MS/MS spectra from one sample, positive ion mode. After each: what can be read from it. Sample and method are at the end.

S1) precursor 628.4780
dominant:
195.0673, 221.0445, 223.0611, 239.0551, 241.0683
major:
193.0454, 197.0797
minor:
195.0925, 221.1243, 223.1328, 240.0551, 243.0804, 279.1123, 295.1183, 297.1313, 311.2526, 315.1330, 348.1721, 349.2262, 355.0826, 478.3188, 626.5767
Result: Ion formula probably C35H66NO8+. A better scan would help confirm this. RT 609 s.

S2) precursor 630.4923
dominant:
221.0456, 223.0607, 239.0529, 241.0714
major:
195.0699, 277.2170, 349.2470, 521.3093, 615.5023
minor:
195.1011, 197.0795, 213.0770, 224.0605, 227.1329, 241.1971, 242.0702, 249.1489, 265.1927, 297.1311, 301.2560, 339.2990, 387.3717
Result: Ion formula probably C35H68NO8+. A better scan would help confirm this. RT 611 s.

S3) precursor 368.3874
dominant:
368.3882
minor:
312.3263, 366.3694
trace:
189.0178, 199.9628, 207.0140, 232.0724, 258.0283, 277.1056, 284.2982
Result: Composition C24H50NO+; not identified further. A better scan would help confirm this. RT 612 s.

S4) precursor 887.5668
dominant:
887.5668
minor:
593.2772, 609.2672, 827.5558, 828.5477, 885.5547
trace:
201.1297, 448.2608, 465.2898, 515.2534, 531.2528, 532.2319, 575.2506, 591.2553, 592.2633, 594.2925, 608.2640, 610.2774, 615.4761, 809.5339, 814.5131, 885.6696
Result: Ion formula probably C55H75N4O6+. RT 613 s.
Fragment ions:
887.5668 precursor
827.5558 C54H73N3O4+•
814.5131 C52H68N3O5+ (C3H7NO lost)
809.5339 C53H69N4O3+ (C2H6O3 lost)
615.4761 C42H63O3+
610.2774 C35H38N4O6+•
609.2672 C35H37N4O6+
608.2640 C35H36N4O6+•
593.2772 C35H37N4O5+
532.2319 C29H32N4O6+•
531.2528 C36H35O4+
515.2534 C31H35N2O5+
465.2898 C32H37N2O+
Structure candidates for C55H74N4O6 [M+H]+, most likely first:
Bacteriochlorophyll B, CC=C1c2cc3[nH]c4c(c3C)C(=O)C(C(=O)OC)c4c3nc(cc4[nH]c(cc(n2)C1C)c(C(C)=O)c4C)C(C)C3CCC(=O)OCC=C(C)CCCC(C)CCCC(C)CCCC(C)C, p=13%
C=Cc1c2[nH]c(c1C)C=C1NC(=C3c4[nH]c(c(C)c4C(=O)C3C(=O)OC)C=c3[nH]c(c(C=O)c3CC)=C2)C(CCC(=O)OCC=C(C)CCCC(C)CCCC(C)CCCC(C)C)C1C, p=4%
none of these, p=83%

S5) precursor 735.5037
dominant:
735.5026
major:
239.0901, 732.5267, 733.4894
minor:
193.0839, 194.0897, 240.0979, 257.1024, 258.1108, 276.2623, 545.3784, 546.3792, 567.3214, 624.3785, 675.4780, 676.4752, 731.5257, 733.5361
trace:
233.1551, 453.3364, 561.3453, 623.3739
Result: Ion formula probably C40H72NaO10+. A better scan would help confirm this. RT 614 s.

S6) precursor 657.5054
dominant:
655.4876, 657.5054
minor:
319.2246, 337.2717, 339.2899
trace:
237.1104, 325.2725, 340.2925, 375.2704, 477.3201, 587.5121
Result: Ion formula probably C39H70NaO6+. RT 616 s.

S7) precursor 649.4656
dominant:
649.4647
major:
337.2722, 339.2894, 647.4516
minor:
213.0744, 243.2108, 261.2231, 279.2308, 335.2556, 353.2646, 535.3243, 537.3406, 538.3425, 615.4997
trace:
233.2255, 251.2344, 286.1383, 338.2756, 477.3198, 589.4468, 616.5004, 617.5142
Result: Ion formula probably C36H66NaO8+. Another ion of the same compound would help confirm this. RT 619 s.
Fragment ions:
649.4647 precursor
589.4468 C36H61O6+ (H5NaO2 lost)
537.3406 C28H50NaO8+
535.3243 C28H48NaO8+
477.3198 C26H46NaO6+
353.2646 C19H38NaO4+
339.2894 C21H39O3+
335.2556 C19H36NaO3+
279.2308 C18H31O2+
251.2344 C15H32NaO+
243.2108 C18H27+
233.2255 C17H29+

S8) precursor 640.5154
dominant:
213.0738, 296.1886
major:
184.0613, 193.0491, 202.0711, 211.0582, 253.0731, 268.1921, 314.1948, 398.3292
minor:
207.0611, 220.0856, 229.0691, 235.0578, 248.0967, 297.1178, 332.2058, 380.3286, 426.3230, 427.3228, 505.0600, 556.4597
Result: Ion formula probably C37H70NO7+. A better scan would help confirm this. RT 619 s.

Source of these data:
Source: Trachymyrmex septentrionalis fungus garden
Mass spectrometer: maXis
Sample: method: C18 reversed phase, ESI, maXis Q-TOF; material: fungus garden; extract: dichloromethane/methanol
Project: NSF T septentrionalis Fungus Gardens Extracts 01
